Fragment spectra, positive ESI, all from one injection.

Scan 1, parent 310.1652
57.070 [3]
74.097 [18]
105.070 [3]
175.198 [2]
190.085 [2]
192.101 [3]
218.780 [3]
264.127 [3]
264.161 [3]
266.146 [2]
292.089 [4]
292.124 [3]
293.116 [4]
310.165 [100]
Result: Best ion formula, uncertain: C16H24NO5+. This scan alone may not settle the call. Observed at 1.1 min.

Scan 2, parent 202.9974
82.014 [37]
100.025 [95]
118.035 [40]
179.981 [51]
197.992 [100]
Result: Reads as magnesium adduct ion (MgC4H7N2O4S+). (p = 0.50). Observed at 1.1 min.

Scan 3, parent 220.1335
60.045 [3] C2H6NO+
64.016 [3]
83.050 [2] C5H7O+
84.045 [4] C4H6NO+
110.060 [4] C6H8NO+
111.044 [4] C6H7O2+
126.055 [3] C6H8NO2+
128.071 [16] C6H10NO2+
146.082 [6]
170.081 [9]
174.127 [3] C12H16N+
188.091 [4]
202.122 [4] C13H16NO+
220.133 [100] C13H18NO2+ precursor
Result: Ion C13H18NO2+, likely [M+H]+ of C13H17NO2; structure open. (p = 0.77). Observed at 1.1 min.

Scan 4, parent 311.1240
74.097 [18] C4H12N+
86.097 [26] C5H12N+
159.081 [9] C11H11O+
176.071 [9] C10H10NO2+
220.099 [10]
231.112 [10]
247.107 [10] C13H15N2O3+
248.091 [9]
265.117 [16]
275.103 [22] C14H15N2O4+
293.077 [14]
293.113 [63] C14H17N2O5+
293.155 [17]
311.124 [100] C14H19N2O6+ precursor
Result: Ion C14H19N2O6+, likely [M+H]+ of C14H18N2O6; structure open. Class: Carboxylic acids and derivatives. (p = 0.84). Observed at 1.1 min.

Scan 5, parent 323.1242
74.097 [46] C4H12N+
125.059 [7] C7H9O2+
138.055 [8] C7H8NO2+
218.102 [8] C9H16NO5+
236.114 [11]
237.971 [10]
259.105 [10] C11H17NO6+•
260.090 [9]
277.117 [13]
287.104 [9] C15H15N2O4+
305.078 [8]
305.112 [31]
305.149 [8]
323.123 [100] C15H19N2O6+ precursor
Result: Ion C15H19N2O6+, likely [M+H]+ of C15H18N2O6; structure open. This scan alone may not settle the call. (p = 0.75). Observed at 1.1 min.

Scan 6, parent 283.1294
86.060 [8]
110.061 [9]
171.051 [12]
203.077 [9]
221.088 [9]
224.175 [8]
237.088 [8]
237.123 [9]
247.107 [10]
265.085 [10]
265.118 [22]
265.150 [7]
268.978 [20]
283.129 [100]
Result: Best ion formula, uncertain: C13H19N2O5+. This scan alone may not settle the call. Observed at 1.1 min.

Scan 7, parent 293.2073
65.058 [8]
74.097 [100] C4H12N+
80.948 [7]
119.086 [10] C9H11+
122.060 [10] C7H8NO+
149.023 [8]
188.092 [8]
230.080 [10]
231.113 [7]
247.105 [12]
247.144 [15]
249.125 [8]
275.102 [33]
275.138 [20]
Result: Best ion formula, uncertain: C13H29N2O5+. This ion alone may not settle the call. (p = 0.51). Observed at 1.1 min.

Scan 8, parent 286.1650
55.908 [5]
74.097 [21] C4H12N+
140.072 [5] C7H10NO2+
147.081 [5] C10H11O+
161.854 [5]
212.128 [22] C11H18NO3+
222.077 [5]
226.144 [94] C12H20NO3+
239.941 [5]
240.085 [5]
268.156 [5]
286.164 [100] C14H24NO5+ precursor
Result: Best ion formula, uncertain: C14H24NO5+. (p = 0.80). Observed at 1.1 min.
Possible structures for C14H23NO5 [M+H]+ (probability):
- CCOC(=O)C1CC2CC(O)CCC2CN1C(=O)OC: 0.31
- CC(C)C(NC(=O)CC1(CC(=O)O)CCCC1)C(=O)O: 0.04
- none of these: 0.65

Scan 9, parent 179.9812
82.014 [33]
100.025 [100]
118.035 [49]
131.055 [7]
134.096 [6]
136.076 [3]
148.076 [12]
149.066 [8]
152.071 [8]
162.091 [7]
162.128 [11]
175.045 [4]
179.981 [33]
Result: Losses from the precursor: SO3 to 100.025. Observed at 1.1 min.

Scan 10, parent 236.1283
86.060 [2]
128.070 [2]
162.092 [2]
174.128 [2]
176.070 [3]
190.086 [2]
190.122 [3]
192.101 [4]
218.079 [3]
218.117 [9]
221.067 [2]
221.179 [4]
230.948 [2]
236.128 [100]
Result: Ion formula C13H18NO3+; adduct and structure open. Observed at 1.1 min.

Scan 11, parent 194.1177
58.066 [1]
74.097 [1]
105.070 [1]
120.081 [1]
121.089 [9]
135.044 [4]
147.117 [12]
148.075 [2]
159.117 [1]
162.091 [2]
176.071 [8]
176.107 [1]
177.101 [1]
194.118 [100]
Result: Ion formula C11H16NO2+; adduct and structure open. Observed at 1.1 min.

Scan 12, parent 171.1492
55.055 [12] C4H7+
72.045 [93] C3H6NO+
83.086 [24] C6H11+
89.071 [100] C3H9N2O+
111.044 [4]
111.064 [3]
112.047 [5]
129.074 [6]
140.070 [5]
147.945 [6]
171.149 [100] C9H19N2O+ precursor
Result: Ion C9H19N2O+, likely [M+H]+ of C9H18N2O; structure open. (p = 0.89). Observed at 1.1 min.
Possible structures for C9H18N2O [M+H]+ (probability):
- 3-Cyclohexyl-1,1-dimethylurea, CN(C)C(=O)NC1CCCCC1: 0.14
- none of these: 0.86

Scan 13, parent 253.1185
124.076 [7] C7H10NO+
163.123 [9] C10H15N2+
193.098 [7] C10H13N2O2+
197.118 [6] C11H17O3+
203.081 [5]
207.112 [9]
211.903 [14]
217.098 [6] C12H13N2O2+
221.129 [7]
229.912 [7]
235.107 [43] C12H15N2O3+
235.145 [11]
247.878 [13]
253.119 [100] C12H17N2O4+ precursor
Result: Ion C12H17N2O4+, likely [M+H]+ of C12H16N2O4; structure open. (p = 0.83). Observed at 1.1 min.
Possible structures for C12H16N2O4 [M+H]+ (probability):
- 3-ethyl-2,5-pyrazinedipropanoic acid, CCc1nc(CCC(=O)O)cnc1CCC(=O)O: 0.20
- none of these: 0.80

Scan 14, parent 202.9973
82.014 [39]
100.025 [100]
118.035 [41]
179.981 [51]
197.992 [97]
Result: Reads as magnesium adduct ion (MgC4H7N2O4S+). (p = 0.50). Observed at 1.2 min.

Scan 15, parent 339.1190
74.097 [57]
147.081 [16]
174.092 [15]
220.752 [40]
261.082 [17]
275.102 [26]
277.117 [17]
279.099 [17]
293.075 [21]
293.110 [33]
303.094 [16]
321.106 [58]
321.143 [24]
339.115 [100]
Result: Best ion formula, uncertain: C15H19N2O7+. This scan alone may not settle the call. Observed at 1.2 min.

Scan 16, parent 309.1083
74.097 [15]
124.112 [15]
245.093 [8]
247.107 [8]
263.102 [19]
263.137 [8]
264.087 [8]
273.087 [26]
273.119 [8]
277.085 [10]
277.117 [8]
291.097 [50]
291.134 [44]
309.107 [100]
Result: Losses from the precursor: 2 H2O to 273.087, CH3NO to 264.087, CH2O2 + H2O to 245.093. Small ions: 124.112 C8H14N+. Observed at 1.2 min.

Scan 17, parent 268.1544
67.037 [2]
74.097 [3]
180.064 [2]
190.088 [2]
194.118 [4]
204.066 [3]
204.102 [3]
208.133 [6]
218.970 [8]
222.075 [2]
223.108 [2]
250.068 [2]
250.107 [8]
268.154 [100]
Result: Ion formula C14H22NO4+; adduct and structure open. This scan alone may not settle the call. Observed at 1.2 min.

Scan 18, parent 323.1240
74.097 [56] C4H12N+
126.055 [10] C6H8NO2+
152.071 [7] C8H10NO2+
189.053 [8]
224.169 [9]
259.107 [9] C11H17NO6+•
260.092 [7] C14H14NO4+
263.103 [9] C13H15N2O4+
277.117 [17]
287.103 [11] C15H15N2O4+
305.076 [8]
305.113 [41]
305.150 [13]
323.123 [100] C15H19N2O6+ precursor
Result: Best ion formula, uncertain: C15H19N2O6+. (p = 0.55). Observed at 1.2 min.

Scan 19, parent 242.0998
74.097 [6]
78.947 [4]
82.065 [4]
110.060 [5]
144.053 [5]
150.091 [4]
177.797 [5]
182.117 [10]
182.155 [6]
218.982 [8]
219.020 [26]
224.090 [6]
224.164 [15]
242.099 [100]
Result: Losses from the precursor: H2O to 224.090. Small ions: 82.065 C5H8N+, 74.097 C4H12N+. Observed at 1.2 min.

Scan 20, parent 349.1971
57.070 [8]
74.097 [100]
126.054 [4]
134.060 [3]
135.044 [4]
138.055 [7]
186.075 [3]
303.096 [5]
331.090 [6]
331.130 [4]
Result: Ranked ion formulas (unconfirmed): C15H29N2O7+ (53% of fragment height). Under C15H29N2O7+: fragments: 138.055 C7H8NO2+, 74.097 C4H12N+, 57.070 C4H9+. Observed at 1.2 min.

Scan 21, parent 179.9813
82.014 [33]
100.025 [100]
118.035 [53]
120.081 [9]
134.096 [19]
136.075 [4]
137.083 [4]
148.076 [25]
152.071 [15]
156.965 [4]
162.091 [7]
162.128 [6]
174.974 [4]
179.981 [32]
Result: Losses from the precursor: SO3 to 100.025. Observed at 1.2 min.

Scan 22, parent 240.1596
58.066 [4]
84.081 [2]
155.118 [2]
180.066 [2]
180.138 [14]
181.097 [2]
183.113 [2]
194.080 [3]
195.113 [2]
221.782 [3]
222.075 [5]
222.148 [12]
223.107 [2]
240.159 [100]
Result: Ion formula C13H22NO3+; adduct and structure open. This scan alone may not settle the call. Observed at 1.2 min.

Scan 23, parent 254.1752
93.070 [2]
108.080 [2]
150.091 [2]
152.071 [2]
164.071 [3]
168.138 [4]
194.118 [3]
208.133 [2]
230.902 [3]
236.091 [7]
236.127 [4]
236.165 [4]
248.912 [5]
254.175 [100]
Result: Best ion formula, uncertain: C14H24NO3+. This scan alone may not settle the call. Observed at 1.2 min.

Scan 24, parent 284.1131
74.024 [22] C2H4NO2+
74.097 [45] C4H12N+
96.045 [15] C5H6NO+
110.060 [17] C6H8NO+
174.092 [16] C11H12NO+
178.086 [22] C10H12NO2+
186.113 [65] C9H16NO3+
220.096 [21] C12H14NO3+
224.092 [25] C11H14NO4+
224.128 [19]
238.108 [31] C12H16NO4+
266.067 [25]
266.104 [22] C13H16NO5+
284.116 [100] C13H18NO6+ precursor
Result: Ion C13H18NO6+, likely [M+H]+ of C13H17NO6; structure open. (p = 0.88). Observed at 1.2 min.
Possible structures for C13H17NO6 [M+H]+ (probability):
- CC(O)C(NC(Cc1ccc(O)cc1)C(=O)O)C(=O)O: 0.20
- COc1ncc(C)cc1CCC(O)(CC(=O)O)C(=O)O: 0.09
- O=C(O)CC12OC3C=CCCOC3C1CNC2C(=O)O: 0.03
- none of these: 0.68

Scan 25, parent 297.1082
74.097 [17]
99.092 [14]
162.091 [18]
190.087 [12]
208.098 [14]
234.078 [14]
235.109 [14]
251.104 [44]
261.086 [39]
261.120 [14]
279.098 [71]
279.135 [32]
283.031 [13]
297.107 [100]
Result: Losses from the precursor: H2O to 279.098, CH2O2 to 251.104. Small ions: 99.092 C5H11N2+. Observed at 1.2 min.

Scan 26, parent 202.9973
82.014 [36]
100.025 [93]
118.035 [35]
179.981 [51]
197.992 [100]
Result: Reads as magnesium adduct ion (MgC4H7N2O4S+). (p = 0.50). Observed at 1.2 min.

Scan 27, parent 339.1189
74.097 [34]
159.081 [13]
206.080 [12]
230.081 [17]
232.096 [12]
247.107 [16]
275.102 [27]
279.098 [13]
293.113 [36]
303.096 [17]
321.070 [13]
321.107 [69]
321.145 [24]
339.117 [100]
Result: Losses from the precursor: C2H4O2 to 279.098. Small ions: 74.097 C4H12N+. Observed at 1.2 min.

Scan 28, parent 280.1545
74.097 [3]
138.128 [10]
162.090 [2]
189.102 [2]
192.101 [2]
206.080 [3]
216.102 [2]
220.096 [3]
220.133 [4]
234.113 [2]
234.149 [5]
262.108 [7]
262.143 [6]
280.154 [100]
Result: Ion formula C15H22NO4+; adduct and structure open. Observed at 1.3 min.

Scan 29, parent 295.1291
135.080 [5] C9H11O+
176.071 [5] C10H10NO2+
188.107 [5] C12H14NO+
190.087 [5] C11H12NO2+
220.923 [10]
231.112 [11] C13H15N2O2+
232.096 [6]
249.123 [11] C13H17N2O3+
259.107 [7]
277.083 [8]
277.118 [42] C14H17N2O4+
277.154 [6]
278.103 [6] C14H16NO5+
295.129 [100] C14H19N2O5+ precursor
Result: Ion C14H19N2O5+, likely [M+H]+ of C14H18N2O5; structure open. (p = 0.82). Observed at 1.3 min.
Possible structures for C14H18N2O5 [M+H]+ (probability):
- Aspartame, COC(=O)C(Cc1ccccc1)NC(=O)C(N)CC(=O)O: 0.12
- none of these: 0.88

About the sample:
Source given for the study: environmental samples
Acquired on: Q Exactive
Sample: material: seawater dissolved organic matter (PPL extract); setting: CTD cast seawater; method: LC-MS/MS positive mode, Q Exactive
Study: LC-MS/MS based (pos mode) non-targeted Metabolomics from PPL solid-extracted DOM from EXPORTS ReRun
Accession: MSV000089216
